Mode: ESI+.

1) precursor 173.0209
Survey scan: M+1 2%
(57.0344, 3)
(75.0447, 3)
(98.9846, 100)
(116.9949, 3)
[M+H]+ of C3H9O6P; best candidate, uncertain: Glycerol 3-phosphate, O=P(O)(O)OCC(O)CO. Estimated probability 0.52. RT 617 s. CE 35.
Chance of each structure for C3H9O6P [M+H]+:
  0.52 Glycerol 3-phosphate, O=P(O)(O)OCC(O)CO
  0.13 Glycerol 2-phosphate, O=P(O)(O)OC(CO)CO
  0.35 none of these
Assigned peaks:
  98.9846: H4O4P+ (C3H6O2 lost)

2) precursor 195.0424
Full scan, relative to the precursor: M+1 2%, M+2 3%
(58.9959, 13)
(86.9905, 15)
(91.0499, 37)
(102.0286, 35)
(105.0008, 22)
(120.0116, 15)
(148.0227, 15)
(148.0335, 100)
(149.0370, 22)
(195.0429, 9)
Neutral losses: C2H5NO2 to 120.0116. Formula: undetermined. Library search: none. RT 618 s. CE 35.

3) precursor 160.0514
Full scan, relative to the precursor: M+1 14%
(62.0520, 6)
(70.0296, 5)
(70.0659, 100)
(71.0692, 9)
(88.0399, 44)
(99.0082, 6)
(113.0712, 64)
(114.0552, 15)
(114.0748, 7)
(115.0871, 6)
Formula: undetermined. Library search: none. RT 595 s. CE 35.

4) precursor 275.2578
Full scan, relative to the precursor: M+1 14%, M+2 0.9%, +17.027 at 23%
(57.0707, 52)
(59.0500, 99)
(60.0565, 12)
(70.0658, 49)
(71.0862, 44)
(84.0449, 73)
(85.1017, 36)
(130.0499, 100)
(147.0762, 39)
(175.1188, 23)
By mass alone: 85.1017 C6H13+. Formula: undetermined. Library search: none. RT 614 s. CE 35.

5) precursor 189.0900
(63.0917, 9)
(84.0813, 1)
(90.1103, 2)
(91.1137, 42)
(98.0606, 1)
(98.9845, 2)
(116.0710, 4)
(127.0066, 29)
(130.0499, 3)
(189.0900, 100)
Neutral losses: H3PO4 to 91.1137. Formula: undetermined. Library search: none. RT 590 s. CE 35.

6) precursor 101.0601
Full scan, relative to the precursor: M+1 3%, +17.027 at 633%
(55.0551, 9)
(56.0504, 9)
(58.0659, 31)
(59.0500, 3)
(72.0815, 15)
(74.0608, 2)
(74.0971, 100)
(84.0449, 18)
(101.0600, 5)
Formula: undetermined. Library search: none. RT 587 s. CE 35.

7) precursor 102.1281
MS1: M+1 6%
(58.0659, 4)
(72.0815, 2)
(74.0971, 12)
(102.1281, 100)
[M+H]+ of C6H15N, probably Triethylamine, CCN(CC)CC. Class: Organonitrogen compounds. Estimated probability 0.77. RT 606 s. CE 35.
Chance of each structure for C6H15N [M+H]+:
  0.77 Triethylamine, CCN(CC)CC
  0.23 none of these
Assigned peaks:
  58.0659: C3H8N+ (C3H8 lost)
  72.0815: C4H10N+ (C2H6 lost)
  74.0971: C4H12N+ (C2H4 lost)
  102.1281: precursor

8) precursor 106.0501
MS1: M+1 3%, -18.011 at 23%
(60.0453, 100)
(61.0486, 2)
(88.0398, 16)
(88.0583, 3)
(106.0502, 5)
[M+H]+ of C3H7NO3, probably SERINE, NC(CO)C(=O)O. Class: Carboxylic acids and derivatives. Estimated probability 0.84. RT 584 s. CE 35.
Chance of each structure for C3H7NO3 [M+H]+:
  0.84 SERINE, NC(CO)C(=O)O
  0.16 none of these
Assigned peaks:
  60.0453: C2H6NO+ (CH2O2 lost)
  88.0398: C3H6NO2+ (H2O lost)
  106.0502: precursor

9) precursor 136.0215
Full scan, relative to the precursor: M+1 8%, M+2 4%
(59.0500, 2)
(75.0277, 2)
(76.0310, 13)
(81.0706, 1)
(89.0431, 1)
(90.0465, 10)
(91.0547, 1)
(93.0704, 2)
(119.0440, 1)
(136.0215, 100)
Tentative composition C7H6NS+. This spectrum alone may not be enough to confirm it. Estimated probability 0.84. RT 618 s. CE 35.
Assigned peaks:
  76.0310: C6H4+•
  90.0465: C7H6+•
  136.0215: precursor

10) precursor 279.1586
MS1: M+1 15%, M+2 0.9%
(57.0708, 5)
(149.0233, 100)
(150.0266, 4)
Tentatively Dibutyl phthalate, CCCCOC(=O)c1ccccc1C(=O)OCCCC or a related isomer (C16H22O4, [M+H]+). Class: Benzene and substituted derivatives. Estimated probability 0.55. RT 573 s. CE 35.
Chance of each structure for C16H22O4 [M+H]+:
  0.55 Dibutyl phthalate, CCCCOC(=O)c1ccccc1C(=O)OCCCC
  0.11 Diisobutyl phthalate, CC(C)COC(=O)c1ccccc1C(=O)OCC(C)C
  0.34 none of these
Assigned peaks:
  57.0708: C4H9+
  149.0233: C8H5O3+

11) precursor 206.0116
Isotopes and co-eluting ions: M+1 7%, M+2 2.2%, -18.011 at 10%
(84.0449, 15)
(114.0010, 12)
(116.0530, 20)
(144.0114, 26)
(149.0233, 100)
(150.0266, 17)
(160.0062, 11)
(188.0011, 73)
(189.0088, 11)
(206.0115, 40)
Likely formula C6H7NO5S ([M+H]+, ion C6H8NO5S+). Estimated probability 0.75. RT 619 s. CE 35.
Chance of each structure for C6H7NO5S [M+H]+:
  0.19 O=C(O)C1=NC(C(=O)O)CS(=O)C1 (in silico)
  0.81 none of these
Assigned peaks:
  84.0449: C4H6NO+
  114.0010: C4H4NOS+ (C2H4O4 lost)
  144.0114: C5H6NO2S+ (CH2O3 lost)
  160.0062: C5H6NO3S+ (CH2O2 lost)
  188.0011: C6H6NO4S+ (H2O lost)
  189.0088: C6H7NO4S+•
  206.0115: precursor

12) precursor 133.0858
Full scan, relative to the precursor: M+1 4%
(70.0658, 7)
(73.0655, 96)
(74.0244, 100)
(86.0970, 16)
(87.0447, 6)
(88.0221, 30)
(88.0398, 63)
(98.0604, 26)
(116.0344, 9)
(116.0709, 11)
Neutral losses: C2H4O2 to 73.0655. By mass alone: 88.0398 C3H6NO2+, 87.0447 C4H7O2+, 74.0244 C2H4NO2+, 73.0655 C4H9O+, 70.0658 C4H8N+. Formula: undetermined. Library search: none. RT 616 s. CE 35.

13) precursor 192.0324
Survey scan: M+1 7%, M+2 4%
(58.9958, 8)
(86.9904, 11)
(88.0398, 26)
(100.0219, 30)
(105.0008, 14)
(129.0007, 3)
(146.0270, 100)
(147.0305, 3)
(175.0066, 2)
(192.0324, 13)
[M+H]+ of C6H9NO4S; best candidate, uncertain: 2-methyl-1,3-thiazolidine-2,4-dicarboxylic acid, CC1(C(=O)O)NC(C(=O)O)CS1. Class: Carboxylic acids and derivatives. Estimated probability 0.50. RT 613 s. CE 35.
Chance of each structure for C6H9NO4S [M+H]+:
  0.50 2-methyl-1,3-thiazolidine-2,4-dicarboxylic acid, CC1(C(=O)O)NC(C(=O)O)CS1
  0.08 2-(carboxymethyl)-1,3-thiazolidine-4-carboxylic acid, O=C(O)CC1NC(C(=O)O)CS1
  0.05 2-methyl-1,3-thiazolidine-2,5-dicarboxylic acid, CC1(C(=O)O)NCC(C(=O)O)S1
  0.04 thiomorpholine-3,5-dicarboxylic acid, O=C(O)C1CSCC(C(=O)O)N1
  0.33 none of these
Assigned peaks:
  58.9958: C2H3S+
  86.9904: C3H3OS+
  88.0398: C3H6NO2+
  100.0219: C4H6NS+ (C2H4O4 lost)
  105.0008: C3H5O2S+ (C3H5NO2 lost)
  146.0270: C5H8NO2S+ (CH2O2 lost)
  192.0324: precursor

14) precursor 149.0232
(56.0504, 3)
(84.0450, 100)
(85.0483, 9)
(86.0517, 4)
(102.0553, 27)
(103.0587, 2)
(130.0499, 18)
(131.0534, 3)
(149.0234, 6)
Tentative composition C8H5O3+. Much of the strong signal is not assigned to this ion. The spectrum may be mixed. RT 578 s. CE 35.

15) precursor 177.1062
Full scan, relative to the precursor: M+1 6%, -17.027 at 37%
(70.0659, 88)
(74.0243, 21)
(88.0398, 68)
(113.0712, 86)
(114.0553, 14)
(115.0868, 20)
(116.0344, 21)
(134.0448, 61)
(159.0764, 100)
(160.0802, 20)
[M+H]+ of C6H13N3O3, probably Citrulline, NC(=O)NCCCC(N)C(=O)O. Class: Carboxylic acids and derivatives. The selected precursor is its M+1 isotope peak. Estimated probability 0.89. RT 598 s. CE 35.

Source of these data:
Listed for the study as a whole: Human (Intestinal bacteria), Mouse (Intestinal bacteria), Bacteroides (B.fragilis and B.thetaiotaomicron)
Mass spectrometer: Thermo Q-Exactive HF
Preparation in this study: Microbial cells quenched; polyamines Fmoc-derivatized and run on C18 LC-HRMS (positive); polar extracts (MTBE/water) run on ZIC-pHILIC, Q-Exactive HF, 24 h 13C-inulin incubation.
Sample: material: microbial cells; time: 24 h; method: HILIC-HRMS; treatment: 13C-labelled inulin tracer
Study: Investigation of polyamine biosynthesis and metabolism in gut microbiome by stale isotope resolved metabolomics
